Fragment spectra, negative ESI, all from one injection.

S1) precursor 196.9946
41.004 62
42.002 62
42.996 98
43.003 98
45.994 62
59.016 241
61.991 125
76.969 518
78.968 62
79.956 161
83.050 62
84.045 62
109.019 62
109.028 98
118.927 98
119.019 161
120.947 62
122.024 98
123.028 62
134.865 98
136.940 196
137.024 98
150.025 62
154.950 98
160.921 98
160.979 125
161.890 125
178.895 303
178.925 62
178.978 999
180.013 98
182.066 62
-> Unknown. Retention time: 615 s.

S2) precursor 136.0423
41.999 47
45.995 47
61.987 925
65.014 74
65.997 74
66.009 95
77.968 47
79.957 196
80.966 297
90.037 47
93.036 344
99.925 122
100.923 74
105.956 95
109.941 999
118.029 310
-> Mass differences fit HNCO to 93.036. Low-mass fragments fit 93.036 C6H5O-. The spectrum may be mixed. Retention time: 667 s.

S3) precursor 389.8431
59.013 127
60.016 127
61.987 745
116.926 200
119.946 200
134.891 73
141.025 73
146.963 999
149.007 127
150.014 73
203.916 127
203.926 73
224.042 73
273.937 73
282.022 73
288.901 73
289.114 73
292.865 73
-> Reads as inorganic or metal-containing ion. Confidence 0.65. Retention time: 678 s.

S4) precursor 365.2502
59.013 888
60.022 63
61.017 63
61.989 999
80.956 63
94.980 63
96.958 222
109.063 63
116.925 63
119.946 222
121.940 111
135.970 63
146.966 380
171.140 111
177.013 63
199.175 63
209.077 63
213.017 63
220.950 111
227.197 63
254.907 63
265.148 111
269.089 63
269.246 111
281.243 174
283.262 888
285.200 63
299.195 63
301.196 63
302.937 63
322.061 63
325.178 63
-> Low-mass fragments fit 171.140 C10H19O2-, 59.013 C2H3O2-. The spectrum may be mixed. Retention time: 688 s.

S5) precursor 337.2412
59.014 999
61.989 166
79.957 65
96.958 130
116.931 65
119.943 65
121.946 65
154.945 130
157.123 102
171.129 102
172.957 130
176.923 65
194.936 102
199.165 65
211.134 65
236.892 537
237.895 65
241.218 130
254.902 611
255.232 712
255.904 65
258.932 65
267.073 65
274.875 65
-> Ion formula probably C20H33O4-. A better scan would help confirm this. Confidence 0.76. The spectrum may be mixed. Retention time: 696 s.
Peak formulas, by exact mass: 59.014 C2H3O2- | 157.123 C9H17O2- | 211.134 C12H19O3- | 241.218 C15H29O2- (C5H4O2 lost) | 255.232 C16H31O2- (C4H2O2 lost)

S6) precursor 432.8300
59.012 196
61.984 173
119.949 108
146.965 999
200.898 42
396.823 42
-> Reads as inorganic or metal-containing ion. Confidence 0.80. Retention time: 702 s.

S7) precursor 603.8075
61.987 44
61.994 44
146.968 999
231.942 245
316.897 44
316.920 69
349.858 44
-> Reads as inorganic or metal-containing ion. Confidence 0.80. Retention time: 713 s.

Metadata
Organism or sample type: Homo sapiens
Mass spectrometer: ABI Sciex 6600 TripleTOF
Strain: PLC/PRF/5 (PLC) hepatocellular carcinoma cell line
Material: Cultured cells
Genotype: wild type
Sample: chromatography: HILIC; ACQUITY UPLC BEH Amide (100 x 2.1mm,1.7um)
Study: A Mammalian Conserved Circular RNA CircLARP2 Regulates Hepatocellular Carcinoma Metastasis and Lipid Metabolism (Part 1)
